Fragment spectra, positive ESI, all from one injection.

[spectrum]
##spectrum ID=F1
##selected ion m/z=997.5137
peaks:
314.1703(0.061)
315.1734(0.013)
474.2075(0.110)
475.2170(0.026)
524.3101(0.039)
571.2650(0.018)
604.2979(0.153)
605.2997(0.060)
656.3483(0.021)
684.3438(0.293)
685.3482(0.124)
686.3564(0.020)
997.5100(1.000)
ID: Ion formula probably C46H69N12O13+. Retention time: 2.9 min.

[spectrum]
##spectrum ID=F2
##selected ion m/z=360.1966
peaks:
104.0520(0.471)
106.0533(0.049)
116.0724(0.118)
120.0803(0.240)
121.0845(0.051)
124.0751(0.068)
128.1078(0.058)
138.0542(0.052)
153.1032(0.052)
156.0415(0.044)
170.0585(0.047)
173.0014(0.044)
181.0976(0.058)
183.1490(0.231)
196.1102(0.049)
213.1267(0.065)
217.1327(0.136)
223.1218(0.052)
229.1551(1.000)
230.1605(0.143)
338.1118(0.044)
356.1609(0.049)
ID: Ion formula probably C21H27FNO3+. This scan alone may not settle the call. Much of the strong signal is not assigned to this ion. Retention time: 2.9 min.

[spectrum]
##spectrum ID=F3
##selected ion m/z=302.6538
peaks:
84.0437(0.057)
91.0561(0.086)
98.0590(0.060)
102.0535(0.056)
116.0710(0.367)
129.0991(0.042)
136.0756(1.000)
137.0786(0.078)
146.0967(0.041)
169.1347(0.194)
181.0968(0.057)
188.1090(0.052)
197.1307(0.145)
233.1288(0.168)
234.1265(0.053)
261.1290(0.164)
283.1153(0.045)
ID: Fragments with one fitting formula: 102.0535 C4H8NO2+. No confident formula. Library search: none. Retention time: 2.9 min.

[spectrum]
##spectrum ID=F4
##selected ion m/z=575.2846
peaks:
120.0812(0.168) C8H10N+
127.0869(0.526) C6H11N2O+
132.1003(0.159)
136.0760(0.198) C8H10NO+
175.0902(1.000)
183.1503(0.220) C10H19N2O+
199.0706(0.144)
201.1259(0.142) C14H17O+
203.0865(0.708)
211.1440(0.142) C11H19N2O2+
217.0830(0.248)
217.1340(0.599) C13H17N2O+
226.1183(0.154) C10H16N3O3+
227.0666(0.295)
229.1540(0.145) C11H21N2O3+
245.0772(0.279)
245.1276(0.330) C14H17N2O2+
247.1302(0.309)
286.1737(0.134)
331.1595(0.303)
428.2158(0.429)
429.2130(0.136)
ID: Ion C27H39N6O8+, likely [M+H]+ of C27H38N6O8; structure open. Retention time: 2.9 min.
Candidates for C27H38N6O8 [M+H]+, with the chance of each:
  CC(NC(=O)CNC(=O)C1CCCN1C(=O)C1CCCN1C(=O)C(N)Cc1ccccc1)C(=O)NC(CO)C(=O)O (in silico): 0.14
  NC(=O)CCC(NC(=O)C1CCCN1C(=O)C1CCCN1C(=O)C(N)Cc1ccccc1)C(=O)NC(CO)C(=O)O: 0.07
  something else: 0.79

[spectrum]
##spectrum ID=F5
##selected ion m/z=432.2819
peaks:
84.0804(0.114) C5H10N+
87.0459(0.132)
89.0596(0.964) C4H9O2+
90.0614(0.072)
128.1072(0.150) C7H14NO+
129.1007(0.079)
130.0507(0.103) C5H8NO3+
133.0855(1.000) C6H13O3+
134.0867(0.058)
135.0896(0.062)
155.1177(0.056)
173.1272(0.119)
174.1301(0.051)
177.1119(0.453) C8H17O4+
178.1180(0.058)
213.1229(0.057)
226.1527(0.058)
230.1552(0.058) C15H20NO+
244.1376(0.053)
249.1004(0.051)
293.1445(0.054)
415.2591(0.070)
ID: Ion formula probably C18H42NO10+. This scan alone may not settle the call. Retention time: 2.9 min.

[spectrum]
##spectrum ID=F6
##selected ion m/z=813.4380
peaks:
183.1482(0.119) C10H19N2O+
211.1434(0.158)
217.1180(0.334)
244.1287(0.323)
286.1380(0.079)
294.1798(0.121)
312.1911(0.752)
313.1978(0.128)
318.1657(0.348)
383.1909(0.117)
387.1902(0.078)
440.2525(0.126)
496.2755(0.121)
498.2602(0.073)
510.2917(0.066)
517.3036(0.070)
528.3024(1.000)
529.3044(0.278)
579.3187(0.072)
597.3257(0.548)
598.3259(0.224)
813.4370(0.262) precursor
ID: Ion C36H61N8O13+, likely [M+H]+ of C36H60N8O13; structure open. Retention time: 3.0 min.

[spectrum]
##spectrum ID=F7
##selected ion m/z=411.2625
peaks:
83.0613(0.108) C4H7N2+
98.0979(0.162) C6H12N+
110.0724(0.110)
129.0989(0.090)
130.0477(0.084)
134.0719(0.115) C7H8N3+
139.1221(1.000) C8H15N2+
141.1350(0.071)
153.1012(0.755) C8H13N2O+
167.1165(0.174) C9H15N2O+
168.1196(0.073)
169.1359(0.301)
179.0905(0.068)
181.0943(0.101)
182.1051(0.078)
184.1471(0.106)
197.1269(0.089) C10H17N2O2+
198.1157(0.068)
207.0870(0.079) C9H11N4O2+
215.1362(0.321) C10H19N2O3+
218.0948(0.084) C16H12N+
298.1752(0.096) C14H24N3O4+
ID: Ion formula probably C20H35N4O5+. This scan alone may not settle the call. Retention time: 3.0 min.

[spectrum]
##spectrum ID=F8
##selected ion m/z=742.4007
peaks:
169.1282(0.104)
185.1657(0.142) C10H21N2O+
197.1274(0.338) C10H17N2O2+
226.1169(0.287)
230.1198(0.132)
244.1298(0.121)
284.1233(0.411)
314.1774(0.193)
331.1615(0.783)
332.1634(0.281)
369.2122(0.171)
383.1951(0.532)
384.1989(0.144)
397.2127(0.378)
468.2763(0.426)
496.2762(0.683)
497.2811(0.187)
527.2910(0.197)
528.2862(0.129)
595.3389(0.196)
643.3243(0.230)
742.3939(1.000) precursor
ID: Tentatively CCC(C)C(NC(=O)C(CCC(=O)O)NC(=O)CNC(=O)C1CCCN1C(=O)C(N)C(C)C)C(=O)NC(C(=O)NC(CCC(=O)O)C(=O)O)C(C)C or a related isomer (C33H55N7O12, [M+H]+). Retention time: 3.0 min.
Candidates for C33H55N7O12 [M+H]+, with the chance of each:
  CCC(C)C(NC(=O)C(CCC(=O)O)NC(=O)CNC(=O)C1CCCN1C(=O)C(N)C(C)C)C(=O)NC(C(=O)NC(CCC(=O)O)C(=O)O)C(C)C: 0.29
  something else: 0.71

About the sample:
Mass spectrometer: maXis
This injection: setting: bioreactor; time: 24 h; treatment: Chenodeoxycholic acid
Data set: Bile Acid Bioreactor Samples
